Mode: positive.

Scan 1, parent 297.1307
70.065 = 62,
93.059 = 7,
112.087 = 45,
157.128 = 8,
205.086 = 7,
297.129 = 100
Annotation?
By mass alone: 112.087 C5H10N3+, 70.065 C4H8N+. Possible markers: 70.065 (proline immonium). tR 0.7 min.

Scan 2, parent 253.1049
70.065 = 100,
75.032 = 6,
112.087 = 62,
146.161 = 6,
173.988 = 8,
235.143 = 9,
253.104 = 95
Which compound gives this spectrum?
Neutral losses: C2H8NO4P to 112.087. By mass alone: 112.087 C5H10N3+, 70.065 C4H8N+. Possible markers: 70.065 (proline immonium). Ranked ion formulas (unconfirmed): C9H13N6O3+, score 0.13. tR 0.7 min.

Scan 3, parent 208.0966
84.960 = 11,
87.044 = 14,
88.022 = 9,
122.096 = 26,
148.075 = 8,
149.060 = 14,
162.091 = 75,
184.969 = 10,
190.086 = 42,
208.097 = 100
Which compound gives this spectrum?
Likely N-acetylphenylalanine, CC(=O)NC(Cc1ccccc1)C(=O)O (C11H13NO3, [M+H]+). tR 0.8 min.
Structure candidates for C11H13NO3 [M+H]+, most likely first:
N-acetylphenylalanine, CC(=O)NC(Cc1ccccc1)C(=O)O: 0.75
not listed: 0.25
Peak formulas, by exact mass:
87.044 C4H7O2+
122.096 C8H12N+ (C3H2O3 lost)
148.075 C9H10NO+ (C2H4O2 lost)
149.060 C9H9O2+ (C2H5NO lost)
162.091 C10H12NO+ (CH2O2 lost)
190.086 C11H12NO2+ (H2O lost)
208.097 C11H14NO3+ (precursor)

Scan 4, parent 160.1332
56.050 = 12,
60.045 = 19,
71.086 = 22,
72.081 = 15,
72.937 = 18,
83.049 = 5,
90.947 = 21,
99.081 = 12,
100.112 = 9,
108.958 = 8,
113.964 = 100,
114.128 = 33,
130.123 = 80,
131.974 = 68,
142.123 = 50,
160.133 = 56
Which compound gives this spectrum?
Composition C8H18NO2+; not identified further. tR 1.2 min.
Peak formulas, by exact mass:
56.050 C3H6N+
60.045 C2H6NO+
71.086 C5H11+ (C3H7NO2 lost)
72.081 C4H10N+ (C4H8O2 lost)
83.049 C5H7O+ (C3H11NO lost)
99.081 C6H11O+ (C2H7NO lost)
100.112 C6H14N+ (C2H4O2 lost)
114.128 C7H16N+ (CH2O2 lost)
130.123 C7H16NO+ (CH2O lost)
142.123 C8H16NO+ (H2O lost)
160.133 C8H18NO2+ (precursor)

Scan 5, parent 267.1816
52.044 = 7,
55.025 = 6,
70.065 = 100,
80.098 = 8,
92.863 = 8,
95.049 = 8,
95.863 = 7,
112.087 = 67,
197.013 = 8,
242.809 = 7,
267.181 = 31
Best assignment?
Tentative composition C13H23N4O2+. Another ion of the same compound would help confirm this. tR 1.5 min.
Peak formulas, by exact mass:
70.065 C4H8N+
95.049 C6H7O+
112.087 C5H10N3+
267.181 C13H23N4O2+ (precursor)

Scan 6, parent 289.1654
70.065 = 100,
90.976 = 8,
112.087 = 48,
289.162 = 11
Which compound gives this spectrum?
Tentative composition C15H21N4O2+. Another ion of the same compound would help confirm this. tR 2.3 min.
Peak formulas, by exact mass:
70.065 C4H8N+
112.087 C5H10N3+

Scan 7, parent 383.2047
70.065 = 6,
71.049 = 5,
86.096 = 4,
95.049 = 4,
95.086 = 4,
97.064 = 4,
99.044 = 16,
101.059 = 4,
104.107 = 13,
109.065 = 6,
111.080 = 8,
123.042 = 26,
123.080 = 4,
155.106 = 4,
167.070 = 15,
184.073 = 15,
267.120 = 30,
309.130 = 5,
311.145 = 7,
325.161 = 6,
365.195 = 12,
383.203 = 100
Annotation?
Neutral losses: H2O to 365.195. By mass alone: 155.106 C9H15O2+, 123.080 C8H11O+, 111.080 C7H11O+, 109.065 C7H9O+, 104.107 C5H14NO+, 101.059 C5H9O2+, 99.044 C5H7O2+, 97.064 C6H9O+, 95.086 C7H11+, 95.049 C6H7O+, 86.096 C5H12N+, 71.049 C4H7O+, 70.065 C4H8N+. Possible markers: 104.107 (choline), 70.065 (proline immonium). tR 3.7 min.

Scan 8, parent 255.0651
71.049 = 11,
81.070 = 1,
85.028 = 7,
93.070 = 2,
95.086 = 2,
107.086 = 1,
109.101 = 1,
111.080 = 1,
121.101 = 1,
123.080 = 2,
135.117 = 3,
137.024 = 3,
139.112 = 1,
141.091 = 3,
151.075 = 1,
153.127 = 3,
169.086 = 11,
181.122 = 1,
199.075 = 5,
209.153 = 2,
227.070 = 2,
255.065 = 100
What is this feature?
Composition C15H11O4+; not identified further. tR 3.7 min.

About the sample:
Source given for the study: environmental samples
Mass spectrometer: Q Exactive
Study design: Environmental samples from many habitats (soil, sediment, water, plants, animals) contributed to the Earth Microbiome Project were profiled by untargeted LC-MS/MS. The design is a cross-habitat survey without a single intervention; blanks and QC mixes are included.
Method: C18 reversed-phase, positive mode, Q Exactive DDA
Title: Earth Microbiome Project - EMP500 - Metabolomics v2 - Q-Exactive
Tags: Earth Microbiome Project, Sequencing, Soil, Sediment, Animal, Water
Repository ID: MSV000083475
